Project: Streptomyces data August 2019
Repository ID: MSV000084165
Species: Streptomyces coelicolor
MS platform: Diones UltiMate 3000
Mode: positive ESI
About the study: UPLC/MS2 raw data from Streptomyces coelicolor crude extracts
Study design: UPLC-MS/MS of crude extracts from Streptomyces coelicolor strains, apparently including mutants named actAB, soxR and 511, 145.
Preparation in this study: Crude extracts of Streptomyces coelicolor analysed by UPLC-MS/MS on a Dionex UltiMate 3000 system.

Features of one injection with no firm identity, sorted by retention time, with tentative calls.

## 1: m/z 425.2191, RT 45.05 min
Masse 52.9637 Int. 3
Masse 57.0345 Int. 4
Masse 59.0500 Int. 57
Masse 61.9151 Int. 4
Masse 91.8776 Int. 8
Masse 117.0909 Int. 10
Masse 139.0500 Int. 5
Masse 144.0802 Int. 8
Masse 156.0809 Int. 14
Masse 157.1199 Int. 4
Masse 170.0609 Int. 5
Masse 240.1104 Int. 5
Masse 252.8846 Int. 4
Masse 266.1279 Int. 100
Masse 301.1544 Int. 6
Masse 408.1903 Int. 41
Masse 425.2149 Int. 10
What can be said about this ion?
Main product ions: 408.1903 C23H26N3O4+, 266.1279 C16H16N3O+, 156.0809 C11H10N+, 144.0802 C10H10N+, 117.0909 C6H13O2+, 59.0500 C3H7O+. Tentative composition C23H29N4O4+.

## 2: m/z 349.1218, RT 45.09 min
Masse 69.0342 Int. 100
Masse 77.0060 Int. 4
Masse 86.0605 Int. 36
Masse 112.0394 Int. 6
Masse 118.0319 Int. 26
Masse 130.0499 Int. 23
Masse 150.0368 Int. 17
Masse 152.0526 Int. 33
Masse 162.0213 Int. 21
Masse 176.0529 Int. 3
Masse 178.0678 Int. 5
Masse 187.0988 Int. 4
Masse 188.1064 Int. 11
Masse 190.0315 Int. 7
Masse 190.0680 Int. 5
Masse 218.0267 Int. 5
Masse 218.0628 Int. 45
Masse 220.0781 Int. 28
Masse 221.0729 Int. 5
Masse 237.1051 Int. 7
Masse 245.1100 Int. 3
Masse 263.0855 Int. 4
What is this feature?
Fragment formulas: 220.0781 C12H14NOS+, 218.0628 C12H12NOS+, 152.0526 C8H10NS+, 118.0319 C4H8NOS+, 86.0605 C4H8NO+, 69.0342 C4H5O+. C17H21N2O4S+; most likely C17H20N2O4S as [M+H]+. No structure assigned.

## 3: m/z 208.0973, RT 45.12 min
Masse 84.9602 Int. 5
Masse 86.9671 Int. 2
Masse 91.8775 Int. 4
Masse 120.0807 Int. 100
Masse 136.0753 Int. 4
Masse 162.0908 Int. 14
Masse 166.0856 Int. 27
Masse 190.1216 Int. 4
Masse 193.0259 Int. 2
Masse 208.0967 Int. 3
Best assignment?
Tentatively N-acetylphenylalanine, CC(=O)NC(Cc1ccccc1)C(=O)O (C11H13NO3, [M+H]+). Likely class: Carboxylic acids and derivatives.
Candidates for C11H13NO3 [M+H]+, with the chance of each: N-acetylphenylalanine, CC(=O)NC(Cc1ccccc1)C(=O)O, p=0.61; none of these, p=0.39

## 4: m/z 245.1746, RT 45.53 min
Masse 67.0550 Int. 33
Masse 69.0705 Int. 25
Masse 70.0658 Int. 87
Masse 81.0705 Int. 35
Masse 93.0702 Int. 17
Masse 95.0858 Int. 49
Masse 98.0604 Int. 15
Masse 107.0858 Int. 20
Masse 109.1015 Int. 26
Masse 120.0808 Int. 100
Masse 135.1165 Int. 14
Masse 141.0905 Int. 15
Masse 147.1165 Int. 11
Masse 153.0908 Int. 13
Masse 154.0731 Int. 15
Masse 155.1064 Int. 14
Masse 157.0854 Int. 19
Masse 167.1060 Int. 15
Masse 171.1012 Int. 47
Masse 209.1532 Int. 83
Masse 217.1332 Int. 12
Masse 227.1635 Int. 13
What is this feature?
Losses from the precursor: H2O to 227.1635, 2 H2O to 209.1532. Fragments with one fitting formula: 120.0808 C8H10N+, 109.1015 C8H13+, 95.0858 C7H11+, 81.0705 C6H9+, 70.0658 C4H8N+, 69.0705 C5H9+, 67.0550 C5H7+.

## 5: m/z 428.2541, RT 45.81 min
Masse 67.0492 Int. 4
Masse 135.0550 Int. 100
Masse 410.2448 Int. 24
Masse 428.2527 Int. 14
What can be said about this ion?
Peaks explained: 410.2448 C24H32N3O3+, 135.0550 C7H7N2O+. C24H34N3O4+; most likely C24H33N3O4 as [M+H]+. No structure assigned.

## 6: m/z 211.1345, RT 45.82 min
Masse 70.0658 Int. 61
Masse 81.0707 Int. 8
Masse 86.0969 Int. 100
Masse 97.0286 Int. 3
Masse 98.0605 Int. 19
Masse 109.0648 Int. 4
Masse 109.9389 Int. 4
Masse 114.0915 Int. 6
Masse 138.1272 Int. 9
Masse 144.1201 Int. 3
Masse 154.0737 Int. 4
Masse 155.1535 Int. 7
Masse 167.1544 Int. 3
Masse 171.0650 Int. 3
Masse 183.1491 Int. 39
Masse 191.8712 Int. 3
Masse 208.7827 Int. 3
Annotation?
Fragments with one fitting formula: 86.0969 C5H12N+, 81.0707 C6H9+.

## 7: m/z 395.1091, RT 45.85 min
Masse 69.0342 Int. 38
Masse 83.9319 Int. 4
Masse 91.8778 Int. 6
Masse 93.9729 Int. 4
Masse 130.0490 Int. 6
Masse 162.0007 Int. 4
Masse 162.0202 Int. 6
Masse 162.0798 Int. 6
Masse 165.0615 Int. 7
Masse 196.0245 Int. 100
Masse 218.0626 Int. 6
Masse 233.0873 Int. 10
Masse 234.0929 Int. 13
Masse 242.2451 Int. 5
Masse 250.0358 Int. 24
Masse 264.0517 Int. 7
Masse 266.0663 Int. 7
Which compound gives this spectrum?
Assigned ions: 250.0358 C12H12NOS2+, 196.0245 C9H10NS2+, 69.0342 C4H5O+. C18H23N2O4S2+; most likely C18H22N2O4S2 as [M+H]+. No structure assigned.

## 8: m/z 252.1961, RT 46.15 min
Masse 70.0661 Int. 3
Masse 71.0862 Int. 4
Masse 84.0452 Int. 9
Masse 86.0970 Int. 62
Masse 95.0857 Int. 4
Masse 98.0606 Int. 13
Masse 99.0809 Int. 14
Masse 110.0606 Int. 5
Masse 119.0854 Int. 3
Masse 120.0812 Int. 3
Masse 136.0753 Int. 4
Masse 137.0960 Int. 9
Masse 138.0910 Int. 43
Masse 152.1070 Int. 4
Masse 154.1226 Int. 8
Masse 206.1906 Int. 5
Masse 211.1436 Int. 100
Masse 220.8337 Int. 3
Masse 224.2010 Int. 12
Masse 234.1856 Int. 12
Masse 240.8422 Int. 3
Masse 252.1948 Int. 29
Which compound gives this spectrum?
Fragment formulas: 234.1856 C15H24NO+, 224.2010 C14H26NO+, 138.0910 C8H12NO+, 99.0809 C6H11O+, 98.0606 C5H8NO+, 86.0970 C5H12N+. Tentative composition C15H26NO2+.

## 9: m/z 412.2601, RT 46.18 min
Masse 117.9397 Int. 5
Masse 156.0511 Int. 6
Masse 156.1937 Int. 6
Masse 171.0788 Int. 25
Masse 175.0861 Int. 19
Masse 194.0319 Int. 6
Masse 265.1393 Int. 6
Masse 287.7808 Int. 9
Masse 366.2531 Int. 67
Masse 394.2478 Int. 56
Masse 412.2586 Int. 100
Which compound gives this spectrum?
Losses from the precursor: H2O to 394.2478, CH2O2 to 366.2531.

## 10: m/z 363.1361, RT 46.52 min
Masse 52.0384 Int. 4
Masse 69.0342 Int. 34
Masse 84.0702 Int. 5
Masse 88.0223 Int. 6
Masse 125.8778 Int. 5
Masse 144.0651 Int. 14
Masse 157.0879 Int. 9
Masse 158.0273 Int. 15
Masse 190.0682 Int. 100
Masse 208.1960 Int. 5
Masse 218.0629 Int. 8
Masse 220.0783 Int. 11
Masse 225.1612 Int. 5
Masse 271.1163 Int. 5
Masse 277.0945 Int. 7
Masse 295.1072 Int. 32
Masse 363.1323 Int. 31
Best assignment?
Main product ions: 190.0682 C11H12NS+, 69.0342 C4H5O+. C18H23N2O4S+; most likely C18H22N2O4S as [M+H]+. No structure assigned.

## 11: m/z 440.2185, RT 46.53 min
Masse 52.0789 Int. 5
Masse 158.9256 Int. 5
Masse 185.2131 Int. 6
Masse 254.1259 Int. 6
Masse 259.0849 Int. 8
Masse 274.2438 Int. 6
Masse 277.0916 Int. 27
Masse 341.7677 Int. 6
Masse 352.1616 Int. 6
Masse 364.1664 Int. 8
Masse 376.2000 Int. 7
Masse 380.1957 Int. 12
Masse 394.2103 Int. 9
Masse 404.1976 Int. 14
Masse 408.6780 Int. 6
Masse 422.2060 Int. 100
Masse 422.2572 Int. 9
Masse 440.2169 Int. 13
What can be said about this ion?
Fragment formulas: 422.2060 C24H28N3O4+, 404.1976 C24H26N3O3+, 394.2103 C23H28N3O3+, 380.1957 C22H26N3O3+. Tentative composition C24H30N3O5+.

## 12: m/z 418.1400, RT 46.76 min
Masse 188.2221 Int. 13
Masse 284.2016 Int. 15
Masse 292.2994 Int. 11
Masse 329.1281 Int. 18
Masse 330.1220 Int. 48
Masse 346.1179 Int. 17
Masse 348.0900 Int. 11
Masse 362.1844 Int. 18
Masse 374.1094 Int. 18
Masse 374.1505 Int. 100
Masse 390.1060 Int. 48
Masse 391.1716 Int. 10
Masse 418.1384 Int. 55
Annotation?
Fragment formulas: 390.1060 C21H16N3O5+, 374.1505 C22H20N3O3+, 346.1179 C20H16N3O3+, 330.1220 C20H16N3O2+, 329.1281 C21H17N2O2+. C23H20N3O5+; most likely C23H19N3O5 as [M+H]+. No structure assigned. Likely class: Camptothecins.
Candidates for C23H19N3O5 [M+H]+, with the chance of each: CCC1(O)C(=O)OCc2c1cc1n(c2=O)Cc2c-1nc1cc(C)c(N)c3c1c2C=CO3, p=0.06; CCC1(O)C(=O)OCc2c1cc1n(c2=O)Cc2c-1nc1ccccc1c2C=CC(N)=O, p=0.05; CCC1(O)C(=O)OCc2c1cc1n(c2=O)Cc2cc3cc(C=CC(N)=O)ccc3nc2-1, p=0.04; CCC1(O)C(=O)OCc2c1cc1n(c2=O)Cc2cc3c(C=CC(N)=O)cccc3nc2-1, p=0.03; none of these, p=0.82

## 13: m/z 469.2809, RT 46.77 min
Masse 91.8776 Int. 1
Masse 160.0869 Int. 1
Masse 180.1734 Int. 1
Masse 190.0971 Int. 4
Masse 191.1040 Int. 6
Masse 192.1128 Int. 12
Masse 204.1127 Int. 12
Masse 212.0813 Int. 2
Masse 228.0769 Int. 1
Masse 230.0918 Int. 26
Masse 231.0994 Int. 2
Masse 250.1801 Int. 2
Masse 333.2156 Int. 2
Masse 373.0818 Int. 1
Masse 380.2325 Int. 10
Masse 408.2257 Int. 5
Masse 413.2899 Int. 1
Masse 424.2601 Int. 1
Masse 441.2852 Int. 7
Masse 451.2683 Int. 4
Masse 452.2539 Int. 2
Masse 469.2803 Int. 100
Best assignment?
Tentative formulas, best first: C26H37N4O4+ (97% of fragment height). If right, neutral C26H36N4O4, [M+H]+. Under C26H37N4O4+: assigned ions: 441.2852 C25H37N4O3+, 380.2325 C23H30N3O2+, 230.0918 C12H12N3O2+, 204.1127 C11H14N3O+, 192.1128 C10H14N3O+, 191.1040 C7H15N2O4+. Losses from the precursor: H2O to 451.2683, CO to 441.2852.

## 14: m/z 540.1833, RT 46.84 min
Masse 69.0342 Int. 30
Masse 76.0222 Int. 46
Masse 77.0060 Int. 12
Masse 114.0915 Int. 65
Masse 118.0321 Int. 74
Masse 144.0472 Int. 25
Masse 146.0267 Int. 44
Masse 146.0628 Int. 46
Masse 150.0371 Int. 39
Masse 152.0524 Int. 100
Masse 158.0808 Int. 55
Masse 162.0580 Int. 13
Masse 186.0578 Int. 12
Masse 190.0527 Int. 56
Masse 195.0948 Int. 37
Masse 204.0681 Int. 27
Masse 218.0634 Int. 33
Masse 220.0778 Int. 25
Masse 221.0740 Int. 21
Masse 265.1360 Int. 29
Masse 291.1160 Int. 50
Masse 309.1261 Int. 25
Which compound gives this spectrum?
Fragments with one fitting formula: 69.0342 C4H5O+.

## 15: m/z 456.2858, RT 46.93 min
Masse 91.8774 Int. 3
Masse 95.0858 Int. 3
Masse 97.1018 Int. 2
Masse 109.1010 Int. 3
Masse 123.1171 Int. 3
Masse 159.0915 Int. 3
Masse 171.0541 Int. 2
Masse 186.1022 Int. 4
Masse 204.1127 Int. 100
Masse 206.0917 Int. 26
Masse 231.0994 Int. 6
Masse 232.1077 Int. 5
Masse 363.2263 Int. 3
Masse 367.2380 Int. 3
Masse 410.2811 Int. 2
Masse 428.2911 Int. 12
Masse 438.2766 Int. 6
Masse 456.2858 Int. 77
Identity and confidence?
Tentative formulas, best first: C26H38N3O4+ (91% of fragment height). If right, neutral C26H37N3O4, [M+H]+. Under C26H38N3O4+: peaks explained: 428.2911 C25H38N3O3+, 206.0917 C10H12N3O2+, 204.1127 C11H14N3O+. Losses from the precursor: CO to 428.2911.

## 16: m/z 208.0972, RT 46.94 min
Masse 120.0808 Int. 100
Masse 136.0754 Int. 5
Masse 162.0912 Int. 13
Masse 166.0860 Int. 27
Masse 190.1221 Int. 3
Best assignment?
Fragment formulas: 166.0860 C9H12NO2+, 162.0912 C10H12NO+, 120.0808 C8H10N+. Tentatively N-acetylphenylalanine, CC(=O)NC(Cc1ccccc1)C(=O)O (C11H13NO3, [M+H]+). Likely class: Carboxylic acids and derivatives.
Candidates for C11H13NO3 [M+H]+, with the chance of each: N-acetylphenylalanine, CC(=O)NC(Cc1ccccc1)C(=O)O, p=0.61; none of these, p=0.39

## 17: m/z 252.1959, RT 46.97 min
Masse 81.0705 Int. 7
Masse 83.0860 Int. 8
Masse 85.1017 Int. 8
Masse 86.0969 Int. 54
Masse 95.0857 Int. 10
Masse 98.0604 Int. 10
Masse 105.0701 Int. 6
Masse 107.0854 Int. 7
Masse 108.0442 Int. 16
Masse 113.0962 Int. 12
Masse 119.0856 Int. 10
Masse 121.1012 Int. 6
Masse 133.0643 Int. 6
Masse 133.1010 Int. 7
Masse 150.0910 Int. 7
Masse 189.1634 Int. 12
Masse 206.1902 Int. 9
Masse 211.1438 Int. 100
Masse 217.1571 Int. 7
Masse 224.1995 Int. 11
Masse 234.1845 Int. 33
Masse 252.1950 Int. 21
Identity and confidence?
Assigned ions: 234.1845 C15H24NO+, 86.0969 C5H12N+. The ion is C15H26NO2+.

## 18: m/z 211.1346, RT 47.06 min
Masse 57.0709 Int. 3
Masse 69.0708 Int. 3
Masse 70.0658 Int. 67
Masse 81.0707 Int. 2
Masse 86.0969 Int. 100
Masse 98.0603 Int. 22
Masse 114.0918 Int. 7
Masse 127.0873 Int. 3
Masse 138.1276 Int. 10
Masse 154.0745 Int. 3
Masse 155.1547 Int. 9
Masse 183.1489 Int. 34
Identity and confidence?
Unassigned.

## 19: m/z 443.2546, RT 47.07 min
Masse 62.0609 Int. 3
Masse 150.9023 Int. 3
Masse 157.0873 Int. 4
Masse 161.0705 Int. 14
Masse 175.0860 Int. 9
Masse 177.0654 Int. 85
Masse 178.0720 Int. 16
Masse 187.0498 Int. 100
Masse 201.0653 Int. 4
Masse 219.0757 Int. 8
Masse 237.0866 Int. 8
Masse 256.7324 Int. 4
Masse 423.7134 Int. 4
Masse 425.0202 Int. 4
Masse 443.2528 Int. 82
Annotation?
Tentative formulas, best first: C25H35N2O5+ (84% of fragment height).

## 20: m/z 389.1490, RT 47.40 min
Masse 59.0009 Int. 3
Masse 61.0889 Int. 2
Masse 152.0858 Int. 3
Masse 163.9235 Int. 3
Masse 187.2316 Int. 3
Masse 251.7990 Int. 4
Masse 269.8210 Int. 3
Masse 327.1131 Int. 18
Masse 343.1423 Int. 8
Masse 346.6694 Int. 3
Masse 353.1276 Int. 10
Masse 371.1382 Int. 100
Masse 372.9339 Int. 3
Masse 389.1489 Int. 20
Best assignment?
Tentative formulas, best first: C23H21N2O4+ (61% of fragment height); C20H22FN2O5+ (66% of fragment height). If right, neutral C23H20N2O4, [M+H]+. Under C23H21N2O4+: fragment formulas: 371.1382 C23H19N2O3+, 353.1276 C23H17N2O2+, 343.1423 C22H19N2O2+, 327.1131 C21H15N2O2+. Losses from the precursor: H2O to 371.1382.

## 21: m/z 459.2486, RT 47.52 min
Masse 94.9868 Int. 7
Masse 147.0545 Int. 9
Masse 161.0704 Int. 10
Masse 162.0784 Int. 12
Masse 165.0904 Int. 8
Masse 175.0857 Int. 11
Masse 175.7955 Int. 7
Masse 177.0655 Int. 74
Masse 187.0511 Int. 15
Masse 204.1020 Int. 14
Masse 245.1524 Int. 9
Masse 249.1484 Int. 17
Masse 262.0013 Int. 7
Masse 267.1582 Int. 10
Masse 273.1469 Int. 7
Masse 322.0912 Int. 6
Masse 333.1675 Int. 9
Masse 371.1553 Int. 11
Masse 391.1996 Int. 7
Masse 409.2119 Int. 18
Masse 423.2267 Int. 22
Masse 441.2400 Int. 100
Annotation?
C25H35N2O6+; most likely C25H34N2O6 as [M+H]+. No structure assigned.

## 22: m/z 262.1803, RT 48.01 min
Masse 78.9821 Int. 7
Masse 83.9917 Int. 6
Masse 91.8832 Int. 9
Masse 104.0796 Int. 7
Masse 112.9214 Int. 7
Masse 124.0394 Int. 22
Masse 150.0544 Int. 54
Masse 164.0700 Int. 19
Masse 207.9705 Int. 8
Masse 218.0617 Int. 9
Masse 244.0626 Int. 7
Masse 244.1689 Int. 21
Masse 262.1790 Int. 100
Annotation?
The ion is C16H24NO2+. A better scan would help confirm this.
